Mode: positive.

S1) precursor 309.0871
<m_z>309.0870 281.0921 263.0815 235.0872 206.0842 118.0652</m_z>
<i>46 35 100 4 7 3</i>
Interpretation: Likely Flazin, O=C(O)c1cc2c([nH]c3ccccc32)c(-c2ccc(CO)o2)n1 (C17H12N2O4, [M+H]+). RT = 208 s.
Chance of each structure for C17H12N2O4 [M+H]+: Flazin, O=C(O)c1cc2c([nH]c3ccccc32)c(-c2ccc(CO)o2)n1: 76%; something else: 24%

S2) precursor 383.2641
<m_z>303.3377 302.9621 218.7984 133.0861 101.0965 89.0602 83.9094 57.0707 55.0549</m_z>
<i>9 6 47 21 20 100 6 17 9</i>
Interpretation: Peaks explained: 133.0861 C6H13O3+, 101.0965 C6H13O+, 89.0602 C4H9O2+, 57.0707 C4H9+, 55.0549 C4H7+. Tentatively CCCCOCCOCCOCCOCCOCCOCCOCCO (C18H38O8, [M+H]+). Likely class: Organooxygen compounds. RT = 197 s.
Chance of each structure for C18H38O8 [M+H]+: CCCCOCCOCCOCCOCCOCCOCCOCCO: 58%; something else: 42%

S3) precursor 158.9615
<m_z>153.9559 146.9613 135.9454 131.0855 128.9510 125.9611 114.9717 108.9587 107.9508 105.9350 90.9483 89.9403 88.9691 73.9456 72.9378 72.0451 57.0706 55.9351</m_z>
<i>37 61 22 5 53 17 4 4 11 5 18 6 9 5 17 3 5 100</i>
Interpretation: Reads as inorganic or metal-containing ion. RT = 159 s

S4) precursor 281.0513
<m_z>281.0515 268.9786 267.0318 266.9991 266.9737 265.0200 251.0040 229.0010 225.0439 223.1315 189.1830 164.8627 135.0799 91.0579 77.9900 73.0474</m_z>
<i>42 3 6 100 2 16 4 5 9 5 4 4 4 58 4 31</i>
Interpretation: Reads as siloxane background ion. RT = 159 s

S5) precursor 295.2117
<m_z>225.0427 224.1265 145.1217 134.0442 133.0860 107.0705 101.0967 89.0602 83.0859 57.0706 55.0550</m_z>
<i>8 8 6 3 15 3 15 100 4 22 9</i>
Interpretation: Peaks explained: 89.0602 C4H9O2+, 57.0706 C4H9+. Tentatively 2-[2-[2-[2-(2-butoxyethoxy)ethoxy]ethoxy]ethoxy]ethanol, CCCCOCCOCCOCCOCCOCCO (C14H30O6, [M+H]+). Likely class: Organooxygen compounds. RT = 179 s.
Chance of each structure for C14H30O6 [M+H]+: 2-[2-[2-[2-(2-butoxyethoxy)ethoxy]ethoxy]ethoxy]ethanol, CCCCOCCOCCOCCOCCOCCO: 68%; something else: 32%

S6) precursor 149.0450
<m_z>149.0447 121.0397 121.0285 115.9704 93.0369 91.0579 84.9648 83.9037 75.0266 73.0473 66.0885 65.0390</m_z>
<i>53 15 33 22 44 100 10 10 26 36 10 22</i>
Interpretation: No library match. No formula scored well. Small ions: 121.0397 C6H5N2O+. RT = 159 s

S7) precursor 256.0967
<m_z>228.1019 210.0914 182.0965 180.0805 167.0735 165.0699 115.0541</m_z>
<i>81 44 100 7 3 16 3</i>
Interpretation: Fragments: 228.1019 C14H14NO2+, 210.0914 C14H12NO+, 182.0965 C13H12N+. Likely formula C15H13NO3 ([M+H]+, ion C15H14NO3+). RT = 201 s.
Chance of each structure for C15H13NO3 [M+H]+: O=Cc1ccc2n1C(Cc1ccccc1)C(=O)OC2: 31%; something else: 69%

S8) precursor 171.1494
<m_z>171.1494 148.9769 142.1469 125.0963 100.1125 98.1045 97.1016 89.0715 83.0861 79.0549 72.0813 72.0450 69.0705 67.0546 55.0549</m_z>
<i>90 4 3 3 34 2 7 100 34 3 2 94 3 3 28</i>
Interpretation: Main product ions: 100.1125 C6H14N+, 89.0715 C3H9N2O+, 83.0861 C6H11+, 72.0450 C3H6NO+. Likely formula C9H18N2O ([M+H]+, ion C9H19N2O+). RT = 165 s.
Chance of each structure for C9H18N2O [M+H]+: 3-Cyclohexyl-1,1-dimethylurea, CN(C)C(=O)NC1CCCCC1: 27%; something else: 73%

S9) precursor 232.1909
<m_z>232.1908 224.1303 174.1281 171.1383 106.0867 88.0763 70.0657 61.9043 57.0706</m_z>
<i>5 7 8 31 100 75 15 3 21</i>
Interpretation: Fragments: 171.1383 C10H19O2+, 106.0867 C4H12NO2+, 88.0763 C4H10NO+, 57.0706 C4H9+. Likely N,N-bis(2-hydroxyethyl)octanamide, CCCCCCCC(=O)N(CCO)CCO (C12H25NO3, [M+H]+). Likely class: Fatty Acyls. RT = 206 s.
Chance of each structure for C12H25NO3 [M+H]+: N,N-bis(2-hydroxyethyl)octanamide, CCCCCCCC(=O)N(CCO)CCO: 76%; something else: 24%

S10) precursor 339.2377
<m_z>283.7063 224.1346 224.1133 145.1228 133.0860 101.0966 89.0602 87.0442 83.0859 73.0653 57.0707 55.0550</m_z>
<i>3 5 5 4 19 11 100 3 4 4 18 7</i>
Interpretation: Fragments: 133.0860 C6H13O3+, 101.0966 C6H13O+, 89.0602 C4H9O2+, 57.0707 C4H9+. Tentatively CCCCOCCOCCOCCOCCOCCOCCO (C16H34O7, [M+H]+). Likely class: Organooxygen compounds. RT = 189 s.
Chance of each structure for C16H34O7 [M+H]+: CCCCOCCOCCOCCOCCOCCOCCO: 64%; CCC(C)C(O)COCCOCCOCCOCCOCCO: 4%; something else: 32%

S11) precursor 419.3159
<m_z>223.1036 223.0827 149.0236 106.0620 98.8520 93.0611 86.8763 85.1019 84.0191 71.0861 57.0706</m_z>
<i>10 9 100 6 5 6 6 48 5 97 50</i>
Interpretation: Main product ions: 149.0236 C8H5O3+, 71.0861 C5H11+, 57.0706 C4H9+. Likely formula C26H42O4 ([M+H]+, ion C26H43O4+). Likely class: Benzene and substituted derivatives. RT = 166 s.
Chance of each structure for C26H42O4 [M+H]+: Diisononyl phthalate, CC(C)CCCCCCOC(=O)c1ccccc1C(=O)OCCCCCCC(C)C: 30%; Bis(3,5,5-trimethylhexyl) phthalate, CC(CCOC(=O)c1ccccc1C(=O)OCCC(C)CC(C)(C)C)CC(C)(C)C: 5%; bis(2,4-dimethylheptyl) benzene-1,2-dicarboxylate, CCCC(C)CC(C)COC(=O)c1ccccc1C(=O)OCC(C)CC(C)CCC: 3%; something else: 62%

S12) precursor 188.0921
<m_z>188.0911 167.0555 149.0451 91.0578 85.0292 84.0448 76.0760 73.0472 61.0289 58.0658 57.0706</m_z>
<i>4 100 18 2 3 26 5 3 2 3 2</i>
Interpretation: Reads as siloxane background ion. RT = 193 s

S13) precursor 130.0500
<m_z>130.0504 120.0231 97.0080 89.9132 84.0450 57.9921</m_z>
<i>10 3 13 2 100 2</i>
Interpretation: Likely formula C5H7NO3 ([M+H]+, ion C5H8NO3+). RT = 187 s

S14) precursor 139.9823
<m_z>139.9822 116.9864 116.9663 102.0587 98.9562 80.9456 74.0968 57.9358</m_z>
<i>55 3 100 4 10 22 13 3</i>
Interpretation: Reads as inorganic or metal-containing ion. RT = 169 s

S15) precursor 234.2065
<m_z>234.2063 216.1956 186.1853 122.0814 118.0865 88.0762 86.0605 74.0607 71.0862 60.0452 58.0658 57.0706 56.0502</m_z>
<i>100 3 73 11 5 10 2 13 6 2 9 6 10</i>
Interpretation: Assigned ions: 186.1853 C11H24NO+, 122.0814 C4H12NO3+, 74.0607 C3H8NO+. Tentatively N,N-bis(2-hydroxyethyl)octan-1-amine oxide, CCCCCCCC[N+]([O-])(CCO)CCO (C12H27NO3, [M+H]+). Likely class: Organonitrogen compounds. RT = 153 s.
Chance of each structure for C12H27NO3 [M+H]+: N,N-bis(2-hydroxyethyl)octan-1-amine oxide, CCCCCCCC[N+]([O-])(CCO)CCO: 53%; CCCCC(CC)C[N+]([O-])(CCO)CCO (in silico): 3%; something else: 44%

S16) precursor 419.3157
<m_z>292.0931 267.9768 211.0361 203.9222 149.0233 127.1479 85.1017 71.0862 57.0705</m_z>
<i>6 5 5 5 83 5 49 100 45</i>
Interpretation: Peaks explained: 149.0233 C8H5O3+, 85.1017 C6H13+, 71.0862 C5H11+, 57.0705 C4H9+. Likely formula C26H42O4 ([M+H]+, ion C26H43O4+). Likely class: Benzene and substituted derivatives. RT = 187 s.
Chance of each structure for C26H42O4 [M+H]+: Diisononyl phthalate, CC(C)CCCCCCOC(=O)c1ccccc1C(=O)OCCCCCCC(C)C: 30%; Bis(3,5,5-trimethylhexyl) phthalate, CC(CCOC(=O)c1ccccc1C(=O)OCCC(C)CC(C)(C)C)CC(C)(C)C: 5%; bis(2,4-dimethylheptyl) benzene-1,2-dicarboxylate, CCCC(C)CC(C)COC(=O)c1ccccc1C(=O)OCC(C)CC(C)CCC: 3%; something else: 62%

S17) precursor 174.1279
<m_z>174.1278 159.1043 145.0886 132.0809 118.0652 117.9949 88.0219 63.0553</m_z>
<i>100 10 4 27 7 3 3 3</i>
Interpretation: Tentatively 2,2,4-Trimethyl-1,2-dihydroquinoline, CC1=CC(C)(C)Nc2ccccc21 (C12H15N, [M+H]+). Likely class: Quinolines and derivatives. RT = 196 s.
Chance of each structure for C12H15N [M+H]+: 2,2,4-Trimethyl-1,2-dihydroquinoline, CC1=CC(C)(C)Nc2ccccc21: 66%; something else: 34%

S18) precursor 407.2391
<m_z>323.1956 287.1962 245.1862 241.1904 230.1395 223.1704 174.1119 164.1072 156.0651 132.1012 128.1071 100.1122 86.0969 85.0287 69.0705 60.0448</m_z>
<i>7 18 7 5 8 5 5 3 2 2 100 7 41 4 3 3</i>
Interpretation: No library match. Candidate ion formulas, none certain: C18H35N2O8+, score 0.50. Under C18H35N2O8+: assigned ions: 128.1071 C7H14NO+, 86.0969 C5H12N+. RT = 153 s

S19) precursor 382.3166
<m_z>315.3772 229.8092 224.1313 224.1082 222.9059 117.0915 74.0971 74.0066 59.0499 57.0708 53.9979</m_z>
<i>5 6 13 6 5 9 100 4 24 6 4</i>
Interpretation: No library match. No formula scored well. Small ions: 117.0915 C6H13O2+, 74.0971 C4H12N+. RT = 166 s

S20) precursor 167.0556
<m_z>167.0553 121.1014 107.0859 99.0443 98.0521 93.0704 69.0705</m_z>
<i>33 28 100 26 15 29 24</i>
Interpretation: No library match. No formula scored well. Small ions: 99.0443 C5H7O2+. RT = 160 s

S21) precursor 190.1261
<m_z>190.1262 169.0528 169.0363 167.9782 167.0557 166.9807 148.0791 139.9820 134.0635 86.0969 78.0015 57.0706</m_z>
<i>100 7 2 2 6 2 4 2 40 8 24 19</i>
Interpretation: Fragment formulas: 134.0635 C5H12NOS+, 86.0969 C5H12N+, 78.0015 CH4NOS+, 57.0706 C4H9+. Likely formula C9H19NOS ([M+H]+, ion C9H20NOS+). RT = 210 s

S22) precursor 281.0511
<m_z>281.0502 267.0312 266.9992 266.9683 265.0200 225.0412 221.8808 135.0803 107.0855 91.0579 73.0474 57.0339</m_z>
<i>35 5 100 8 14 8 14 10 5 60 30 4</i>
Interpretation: Reads as siloxane background ion. RT = 200 s

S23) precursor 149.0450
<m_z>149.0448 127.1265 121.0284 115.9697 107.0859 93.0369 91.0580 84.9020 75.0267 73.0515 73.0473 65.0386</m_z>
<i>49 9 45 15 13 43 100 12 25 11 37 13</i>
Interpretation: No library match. No formula scored well. RT = 190 s

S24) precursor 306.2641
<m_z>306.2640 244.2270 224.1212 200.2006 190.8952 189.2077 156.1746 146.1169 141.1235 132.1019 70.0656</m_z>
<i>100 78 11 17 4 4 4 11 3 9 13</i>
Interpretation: Peaks explained: 244.2270 C14H30NO2+, 200.2006 C12H26NO+, 156.1746 C10H22N+, 132.1019 C6H14NO2+, 70.0656 C4H8N+. Tentatively 2-[2-[2-(2-hydroxyethoxy)ethyl-octylamino]ethoxy]ethanol, CCCCCCCCN(CCOCCO)CCOCCO (C16H35NO4, [M+H]+). RT = 161 s.
Chance of each structure for C16H35NO4 [M+H]+: 2-[2-[2-(2-hydroxyethoxy)ethyl-octylamino]ethoxy]ethanol, CCCCCCCCN(CCOCCO)CCOCCO: 56%; something else: 44%

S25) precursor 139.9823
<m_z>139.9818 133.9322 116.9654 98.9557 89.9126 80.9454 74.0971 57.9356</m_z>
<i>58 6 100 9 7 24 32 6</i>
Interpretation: Reads as inorganic or metal-containing ion. RT = 205 s

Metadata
Listed for the study as a whole: Botrytis cinerea, Bacillus subtilis
Mass spectrometer: Q Exactive HF
Method: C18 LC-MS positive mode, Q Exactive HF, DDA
Study: Botrytis-Bacillus - Interaction
